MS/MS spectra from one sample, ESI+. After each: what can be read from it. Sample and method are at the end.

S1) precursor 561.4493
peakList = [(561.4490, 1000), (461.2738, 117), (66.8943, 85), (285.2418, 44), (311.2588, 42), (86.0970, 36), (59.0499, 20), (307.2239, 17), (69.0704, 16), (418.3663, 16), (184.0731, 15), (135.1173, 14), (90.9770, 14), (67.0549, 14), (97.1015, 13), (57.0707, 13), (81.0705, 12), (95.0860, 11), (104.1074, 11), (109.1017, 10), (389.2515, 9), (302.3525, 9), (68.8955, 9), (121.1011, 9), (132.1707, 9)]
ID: Fragments with one fitting formula: 135.1173 C10H15+, 121.1011 C9H13+, 109.1017 C8H13+, 104.1074 C5H14NO+, 97.1015 C7H13+, 95.0860 C7H11+, 86.0970 C5H12N+, 81.0705 C6H9+, 69.0704 C5H9+, 67.0549 C5H7+, 59.0499 C3H7O+, 57.0707 C4H9+. Retention time: 65.8 min.

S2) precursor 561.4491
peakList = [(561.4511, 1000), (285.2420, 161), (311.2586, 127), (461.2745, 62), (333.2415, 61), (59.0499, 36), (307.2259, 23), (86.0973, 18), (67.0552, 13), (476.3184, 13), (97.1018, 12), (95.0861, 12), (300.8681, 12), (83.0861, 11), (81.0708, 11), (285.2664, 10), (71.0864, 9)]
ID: Fragments with one fitting formula: 97.1018 C7H13+, 95.0861 C7H11+, 86.0973 C5H12N+, 83.0861 C6H11+, 59.0499 C3H7O+. Retention time: 65.6 min.

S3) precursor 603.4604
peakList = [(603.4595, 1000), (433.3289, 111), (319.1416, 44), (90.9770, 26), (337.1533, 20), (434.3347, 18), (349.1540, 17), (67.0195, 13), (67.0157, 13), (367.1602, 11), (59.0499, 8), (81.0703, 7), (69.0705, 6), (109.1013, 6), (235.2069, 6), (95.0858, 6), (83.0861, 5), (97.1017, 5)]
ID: Best ion formula, uncertain: C35H64NaO6+. This spectrum alone may not be enough to confirm it. Retention time: 65.8 min.

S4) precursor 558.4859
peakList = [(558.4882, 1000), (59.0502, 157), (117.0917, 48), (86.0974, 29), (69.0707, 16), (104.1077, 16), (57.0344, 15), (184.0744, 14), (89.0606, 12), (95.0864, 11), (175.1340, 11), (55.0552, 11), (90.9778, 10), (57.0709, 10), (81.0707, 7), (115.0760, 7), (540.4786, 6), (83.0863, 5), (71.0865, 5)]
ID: Fragments with one fitting formula: 117.0917 C6H13O2+, 104.1077 C5H14NO+, 95.0864 C7H11+, 89.0606 C4H9O2+, 86.0974 C5H12N+, 69.0707 C5H9+. Retention time: 65.8 min.

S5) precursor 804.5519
peakList = [(146.9818, 1000, "C2H5NaO4P+"), (621.4850, 748), (86.0970, 431, "C5H12N+"), (622.4888, 152), (599.5045, 121), (339.2894, 92), (95.0861, 52, "C7H11+"), (71.0736, 41), (121.1016, 39), (463.2216, 36), (476.3111, 35), (81.0705, 33), (93.0703, 30), (600.5087, 30), (83.0860, 30), (184.0735, 29), (504.3452, 29), (745.4752, 27), (135.1167, 26), (57.0706, 25), (500.3142, 24), (107.0858, 23), (97.1016, 23), (67.0548, 21), (177.1644, 21)]
ID: A weak lead: PC 36:4, C44H80NO8P, [M+Na]+. Retention time: 65.7 min.

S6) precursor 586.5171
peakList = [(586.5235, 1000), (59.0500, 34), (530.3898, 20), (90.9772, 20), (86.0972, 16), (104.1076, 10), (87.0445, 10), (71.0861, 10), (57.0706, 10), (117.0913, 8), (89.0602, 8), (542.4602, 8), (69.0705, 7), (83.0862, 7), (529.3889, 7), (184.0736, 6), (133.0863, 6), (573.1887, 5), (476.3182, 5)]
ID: Fragments with one fitting formula: 133.0863 C6H13O3+, 117.0913 C6H13O2+, 104.1076 C5H14NO+, 89.0602 C4H9O2+, 87.0445 C4H7O2+, 86.0972 C5H12N+, 83.0862 C6H11+, 71.0861 C5H11+, 69.0705 C5H9+, 59.0500 C3H7O+, 57.0706 C4H9+. Possible markers: 133.0863 (polyethylene glycol unit), 104.1076 (choline), 89.0602 (polyethylene glycol unit). Retention time: 65.7 min.

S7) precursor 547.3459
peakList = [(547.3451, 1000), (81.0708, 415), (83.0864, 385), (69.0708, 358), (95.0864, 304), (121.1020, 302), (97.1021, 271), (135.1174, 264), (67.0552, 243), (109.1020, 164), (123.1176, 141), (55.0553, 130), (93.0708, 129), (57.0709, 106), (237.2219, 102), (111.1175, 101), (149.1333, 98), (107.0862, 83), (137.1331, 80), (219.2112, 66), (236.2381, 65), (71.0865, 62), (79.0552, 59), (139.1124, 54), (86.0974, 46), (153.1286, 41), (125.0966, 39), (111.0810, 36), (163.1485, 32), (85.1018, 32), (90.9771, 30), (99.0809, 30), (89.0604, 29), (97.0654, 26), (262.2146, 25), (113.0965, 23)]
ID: Fragments with one fitting formula: 163.1485 C12H19+, 149.1333 C11H17+, 139.1124 C9H15O+, 137.1331 C10H17+, 135.1174 C10H15+, 125.0966 C8H13O+, 123.1176 C9H15+, 121.1020 C9H13+, 113.0965 C7H13O+, 111.1175 C8H15+, 111.0810 C7H11O+, 109.1020 C8H13+, 107.0862 C8H11+, 99.0809 C6H11O+, 97.1021 C7H13+, 97.0654 C6H9O+, 95.0864 C7H11+, 93.0708 C7H9+, 89.0604 C4H9O2+, 85.1018 C6H13+, 83.0864 C6H11+. Retention time: 65.8 min.

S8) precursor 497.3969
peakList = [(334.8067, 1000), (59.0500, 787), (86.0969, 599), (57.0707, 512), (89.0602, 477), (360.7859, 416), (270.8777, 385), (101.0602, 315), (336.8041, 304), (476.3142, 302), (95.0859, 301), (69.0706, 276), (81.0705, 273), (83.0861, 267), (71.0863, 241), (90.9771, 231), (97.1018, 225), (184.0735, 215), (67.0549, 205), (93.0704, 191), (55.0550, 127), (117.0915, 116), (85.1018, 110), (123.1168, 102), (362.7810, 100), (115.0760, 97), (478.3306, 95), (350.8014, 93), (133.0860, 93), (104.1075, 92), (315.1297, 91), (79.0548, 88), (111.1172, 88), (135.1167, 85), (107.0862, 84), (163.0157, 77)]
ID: Fragments with one fitting formula: 135.1167 C10H15+, 133.0860 C6H13O3+, 123.1168 C9H15+, 117.0915 C6H13O2+, 115.0760 C6H11O2+, 111.1172 C8H15+, 107.0862 C8H11+, 104.1075 C5H14NO+, 101.0602 C5H9O2+, 97.1018 C7H13+, 95.0859 C7H11+, 93.0704 C7H9+, 89.0602 C4H9O2+, 86.0969 C5H12N+, 85.1018 C6H13+, 83.0861 C6H11+, 81.0705 C6H9+, 79.0548 C6H7+, 71.0863 C5H11+, 69.0706 C5H9+, 67.0549 C5H7+, 59.0500 C3H7O+, 55.0550 C4H7+. Possible markers: 89.0602 (polyethylene glycol unit). Retention time: 65.6 min.

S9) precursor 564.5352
peakList = [(236.2373, 1000, "C16H30N+"), (254.2486, 153, "C16H32NO+"), (224.2377, 130, "C15H30N+"), (86.0970, 108, "C5H12N+"), (262.2538, 105, "C18H32N+"), (237.2411, 81), (209.1172, 72, "C12H17O3+"), (104.1073, 72, "C5H14NO+"), (184.0737, 41), (237.1119, 36), (318.3170, 35), (89.0604, 34), (504.3491, 33), (93.0702, 31), (81.0707, 31), (90.9773, 31), (238.1163, 30), (500.3172, 28), (133.0856, 27), (59.0498, 24), (364.7857, 24), (476.3147, 24), (500.5629, 23), (433.4752, 23), (57.0706, 23), (97.1018, 22), (95.0861, 21), (67.0552, 20)]
ID: A weak lead: Cer 36:2;O2, C36H69NO3, [M+H]+. Retention time: 65.6 min.

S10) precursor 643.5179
peakList = [(500.4829, 1000, "C34H62NO+ (loss of C2H10NO4P)"), (262.2529, 563, "C18H32N+"), (518.4933, 256, "C34H64NO2+ (loss of C2H8NO3P)"), (280.2636, 207, "C18H34NO+"), (501.4855, 160), (81.0705, 76, "C6H9+"), (95.0859, 71, "C7H11+"), (67.0549, 54, "C5H7+"), (59.0500, 52, "C3H7O+"), (83.0860, 49, "C6H11+"), (109.1015, 46, "C8H13+"), (519.4960, 44), (69.0706, 38), (263.2572, 36), (126.0316, 35), (133.1011, 35), (256.2631, 33), (245.2265, 31), (121.1016, 29), (123.1170, 25), (147.1169, 25), (119.0856, 25), (97.1015, 24), (57.0706, 23), (312.1668, 22), (135.1169, 22), (90.9771, 22), (107.0857, 21), (55.0550, 20)]
ID: Tentatively CCCCCCCCCC=CCCC=CC(O)C(COP(=O)(O)CCN)NC(=O)CCCCCCCCCCCCCCC or a related isomer (C36H71N2O5P, [M+H]+). Class: Sphingolipids. Retention time: 65.7 min.
Structure candidates for C36H71N2O5P [M+H]+, most likely first: CCCCCCCCCC=CCCC=CC(O)C(COP(=O)(O)CCN)NC(=O)CCCCCCCCCCCCCCC, p=28%; something else, p=72%

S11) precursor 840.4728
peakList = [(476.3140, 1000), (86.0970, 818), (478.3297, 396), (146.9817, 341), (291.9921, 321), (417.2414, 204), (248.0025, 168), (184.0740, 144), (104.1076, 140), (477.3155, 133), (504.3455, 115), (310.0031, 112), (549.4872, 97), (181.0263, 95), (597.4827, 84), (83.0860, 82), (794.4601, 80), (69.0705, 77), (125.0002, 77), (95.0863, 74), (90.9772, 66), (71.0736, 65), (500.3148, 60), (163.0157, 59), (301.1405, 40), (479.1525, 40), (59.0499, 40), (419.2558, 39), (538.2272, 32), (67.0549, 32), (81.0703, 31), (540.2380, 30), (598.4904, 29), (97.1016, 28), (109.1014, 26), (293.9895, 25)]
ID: Fragments with one fitting formula: 104.1076 C5H14NO+, 95.0863 C7H11+, 86.0970 C5H12N+, 83.0860 C6H11+, 69.0705 C5H9+. Retention time: 65.7 min.

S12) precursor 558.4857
peakList = [(558.4859, 1000, "C34H65NNaO3+ precursor"), (59.0500, 178, "C3H7O+"), (117.0912, 50, "C6H13O2+"), (86.0969, 23, "C5H12N+"), (67.0145, 21), (104.1072, 18, "C5H14NO+"), (57.0342, 15, "C3H5O+"), (83.0860, 13, "C6H11+"), (95.0861, 13, "C7H11+"), (89.0602, 11), (69.0706, 8, "C5H9+"), (57.0708, 8, "C4H9+"), (81.0704, 7, "C6H9+"), (439.3409, 7), (97.1017, 6), (175.1328, 6), (286.2450, 5), (90.9771, 5)]
ID: A weak lead: Cer 34:2;O2, C34H65NO3, [M+Na]+. This ion alone may not settle the call. Retention time: 65.6 min.

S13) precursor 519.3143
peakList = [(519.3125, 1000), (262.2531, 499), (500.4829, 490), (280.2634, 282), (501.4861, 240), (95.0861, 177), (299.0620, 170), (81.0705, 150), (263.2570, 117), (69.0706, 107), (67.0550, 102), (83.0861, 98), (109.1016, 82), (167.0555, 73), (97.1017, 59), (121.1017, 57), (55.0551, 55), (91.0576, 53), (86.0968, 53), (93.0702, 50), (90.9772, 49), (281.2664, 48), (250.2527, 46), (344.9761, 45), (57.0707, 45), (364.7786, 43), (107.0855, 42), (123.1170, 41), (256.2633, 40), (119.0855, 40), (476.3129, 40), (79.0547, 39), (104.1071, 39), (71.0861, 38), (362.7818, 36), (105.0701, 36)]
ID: Fragments with one fitting formula: 123.1170 C9H15+, 121.1017 C9H13+, 119.0855 C9H11+, 109.1016 C8H13+, 107.0855 C8H11+, 105.0701 C8H9+, 104.1071 C5H14NO+, 97.1017 C7H13+, 95.0861 C7H11+, 93.0702 C7H9+, 86.0968 C5H12N+, 83.0861 C6H11+, 81.0705 C6H9+, 79.0547 C6H7+, 71.0861 C5H11+, 69.0706 C5H9+, 67.0550 C5H7+, 57.0707 C4H9+. Retention time: 65.7 min.

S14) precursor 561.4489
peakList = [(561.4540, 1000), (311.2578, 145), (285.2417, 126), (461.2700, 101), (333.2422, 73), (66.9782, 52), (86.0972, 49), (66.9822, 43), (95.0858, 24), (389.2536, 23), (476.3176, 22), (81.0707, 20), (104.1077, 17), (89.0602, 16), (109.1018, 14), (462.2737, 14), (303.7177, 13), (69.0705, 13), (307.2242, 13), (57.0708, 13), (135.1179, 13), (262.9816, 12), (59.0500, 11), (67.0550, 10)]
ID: Fragments with one fitting formula: 109.1018 C8H13+, 104.1077 C5H14NO+, 95.0858 C7H11+, 89.0602 C4H9O2+, 86.0972 C5H12N+, 81.0707 C6H9+, 69.0705 C5H9+, 67.0550 C5H7+. Possible markers: 86.0972 (leucine or isoleucine immonium). Retention time: 65.7 min.

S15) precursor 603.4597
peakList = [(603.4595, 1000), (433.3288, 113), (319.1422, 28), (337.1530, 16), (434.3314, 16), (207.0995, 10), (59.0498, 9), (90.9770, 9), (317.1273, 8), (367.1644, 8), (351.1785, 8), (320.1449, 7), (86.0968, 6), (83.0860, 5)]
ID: Fragments with one fitting formula: 86.0968 C5H12N+, 59.0498 C3H7O+. Retention time: 65.7 min.

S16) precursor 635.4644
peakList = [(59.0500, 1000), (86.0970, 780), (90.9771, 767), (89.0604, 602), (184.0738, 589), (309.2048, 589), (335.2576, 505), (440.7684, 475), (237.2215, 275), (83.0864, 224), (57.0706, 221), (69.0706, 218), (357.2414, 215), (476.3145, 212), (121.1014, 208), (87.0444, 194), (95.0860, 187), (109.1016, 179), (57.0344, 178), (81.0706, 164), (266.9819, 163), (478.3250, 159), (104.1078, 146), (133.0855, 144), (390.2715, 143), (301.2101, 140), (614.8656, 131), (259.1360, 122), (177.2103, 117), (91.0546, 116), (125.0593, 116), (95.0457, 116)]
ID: Fragments with one fitting formula: 121.1014 C9H13+, 109.1016 C8H13+, 104.1078 C5H14NO+, 95.0860 C7H11+, 91.0546 C7H7+, 89.0604 C4H9O2+, 87.0444 C4H7O2+, 86.0970 C5H12N+, 83.0864 C6H11+, 81.0706 C6H9+, 69.0706 C5H9+, 57.0706 C4H9+. Possible markers: 89.0604 (polyethylene glycol unit). Retention time: 65.7 min.

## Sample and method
Organism or sample type: Bathymodiolus puteoserpentis
Instrument: Q Exactive
Preparation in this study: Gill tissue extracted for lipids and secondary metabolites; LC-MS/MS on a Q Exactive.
Sample metadata: material: gill tissue
Project: Bathymodiolus comp
Tags: metabolomics
Repository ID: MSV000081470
